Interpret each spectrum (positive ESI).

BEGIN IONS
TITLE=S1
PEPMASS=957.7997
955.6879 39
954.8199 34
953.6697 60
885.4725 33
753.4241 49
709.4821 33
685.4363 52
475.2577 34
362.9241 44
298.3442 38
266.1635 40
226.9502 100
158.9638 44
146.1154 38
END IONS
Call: Best ion formula, uncertain: C63H105O6+. Another ion of the same compound would help confirm this. Retention time: 11.7 min.

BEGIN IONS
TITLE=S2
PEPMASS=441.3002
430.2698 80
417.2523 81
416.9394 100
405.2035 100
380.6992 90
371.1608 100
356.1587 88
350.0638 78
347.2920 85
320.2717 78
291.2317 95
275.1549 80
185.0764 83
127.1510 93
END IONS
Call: Best ion formula, uncertain: C28H41O4+. Another ion of the same compound would help confirm this. Retention time: 6.1 min.

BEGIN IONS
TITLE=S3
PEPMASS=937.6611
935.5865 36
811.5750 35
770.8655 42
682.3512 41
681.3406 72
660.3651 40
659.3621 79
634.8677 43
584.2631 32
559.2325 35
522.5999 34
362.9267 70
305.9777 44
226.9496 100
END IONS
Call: Best ion formula, uncertain: C52H94N2O10P+. Retention time: 10.8 min.

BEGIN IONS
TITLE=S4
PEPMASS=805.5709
802.4543 80
632.5696 63
631.5555 95
533.2707 67
497.3127 92
333.2110 66
313.2694 70
299.9900 66
280.2699 66
263.1566 100
227.9473 63
184.0718 63 C5H15NO4P+
144.0401 72 C2H11NO4P+
137.1370 83
END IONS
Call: A weak lead: PS 36:2, C42H78NO10P, [M+NH4]+. (p = 0.56). Retention time: 8.5 min.

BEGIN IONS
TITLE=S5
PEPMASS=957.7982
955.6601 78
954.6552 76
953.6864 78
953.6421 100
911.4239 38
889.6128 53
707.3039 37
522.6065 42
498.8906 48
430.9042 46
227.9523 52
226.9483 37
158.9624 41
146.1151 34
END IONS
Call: Best ion formula, uncertain: C63H105O6+. Another ion of the same compound would help confirm this. Retention time: 11.0 min.

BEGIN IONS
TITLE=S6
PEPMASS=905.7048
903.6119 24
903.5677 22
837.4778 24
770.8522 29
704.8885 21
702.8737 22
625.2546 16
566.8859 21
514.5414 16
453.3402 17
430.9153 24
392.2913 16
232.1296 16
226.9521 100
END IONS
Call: Best ion formula, uncertain: C56H98KO6+. Another ion of the same compound would help confirm this. Retention time: 11.5 min.

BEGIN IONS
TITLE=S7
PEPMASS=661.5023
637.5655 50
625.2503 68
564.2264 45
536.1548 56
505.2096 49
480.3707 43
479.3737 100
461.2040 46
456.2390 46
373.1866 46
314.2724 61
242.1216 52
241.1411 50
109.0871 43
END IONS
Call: Best ion formula, uncertain: C38H70NaO7+. Another ion of the same compound would help confirm this. Retention time: 8.1 min.

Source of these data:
Species: Cyanobacteria
MS platform: maXis
Preparation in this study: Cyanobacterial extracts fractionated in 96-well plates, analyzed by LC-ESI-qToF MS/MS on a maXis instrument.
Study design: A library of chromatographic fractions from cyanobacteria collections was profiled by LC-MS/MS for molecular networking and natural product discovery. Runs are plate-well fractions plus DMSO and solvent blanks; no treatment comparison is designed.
Sample metadata: method: LC-ESI-qToF MS/MS, maXis
Data set: Cyanobacteria
